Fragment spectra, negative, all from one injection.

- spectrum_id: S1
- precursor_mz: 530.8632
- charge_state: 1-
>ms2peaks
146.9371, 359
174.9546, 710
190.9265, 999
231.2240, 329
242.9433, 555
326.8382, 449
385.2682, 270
Reads as inorganic or metal-containing ion. Confidence 0.80. tR 423 s. Collision energy 25.

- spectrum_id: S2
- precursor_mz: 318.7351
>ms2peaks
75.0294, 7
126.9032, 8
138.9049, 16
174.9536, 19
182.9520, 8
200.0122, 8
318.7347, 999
Reads as inorganic or metal-containing ion. Confidence 0.80. tR 423 s. Collision energy 25.

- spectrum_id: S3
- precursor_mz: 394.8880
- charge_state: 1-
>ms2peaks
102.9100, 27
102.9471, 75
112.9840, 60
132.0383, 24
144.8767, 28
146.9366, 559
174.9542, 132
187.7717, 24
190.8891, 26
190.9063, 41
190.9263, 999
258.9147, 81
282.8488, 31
Reads as inorganic or metal-containing ion. Confidence 0.80. tR 423 s. Collision energy 25.

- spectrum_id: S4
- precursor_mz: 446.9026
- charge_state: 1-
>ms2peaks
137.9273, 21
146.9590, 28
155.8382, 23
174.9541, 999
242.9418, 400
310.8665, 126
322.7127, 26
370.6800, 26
Reads as inorganic or metal-containing ion. Confidence 0.80. tR 423 s. Collision energy 25.

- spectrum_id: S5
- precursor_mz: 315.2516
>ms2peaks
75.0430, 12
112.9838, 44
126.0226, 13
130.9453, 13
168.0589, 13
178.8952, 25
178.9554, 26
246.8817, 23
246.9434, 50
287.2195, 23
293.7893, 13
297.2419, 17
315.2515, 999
Tentative composition C18H35O4-. This scan alone may not settle the call. tR 424 s. Collision energy 25.

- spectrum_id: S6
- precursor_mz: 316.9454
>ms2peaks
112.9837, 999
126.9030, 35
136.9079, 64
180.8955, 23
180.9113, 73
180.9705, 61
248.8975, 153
Reads as inorganic or metal-containing ion. Confidence 0.80. The spectrum may be mixed. tR 424 s. Collision energy 25.

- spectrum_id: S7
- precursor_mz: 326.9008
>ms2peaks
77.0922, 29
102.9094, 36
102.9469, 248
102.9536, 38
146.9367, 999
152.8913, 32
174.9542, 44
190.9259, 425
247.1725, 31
Reads as inorganic or metal-containing ion. Confidence 0.80. tR 425 s. Collision energy 25.

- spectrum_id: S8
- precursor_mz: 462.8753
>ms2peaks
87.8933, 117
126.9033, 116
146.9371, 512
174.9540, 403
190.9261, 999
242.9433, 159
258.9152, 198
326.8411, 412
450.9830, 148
Reads as inorganic or metal-containing ion. Confidence 0.80. tR 425 s. Collision energy 25.

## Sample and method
Species: Mus musculus
MS platform: Thermo Q Exactive Plus Orbitrap
Sample: time: 16 weeks; genotype: LBP overexpression knock-in (LBP KI/KI); method: negative mode, reversed phase C18; treatment: normal diet; material: liver; chromatography: Reversed phase; ACQUITY UPLC CSH C18 (100 x 2.1mm,1.7um)
Dataset: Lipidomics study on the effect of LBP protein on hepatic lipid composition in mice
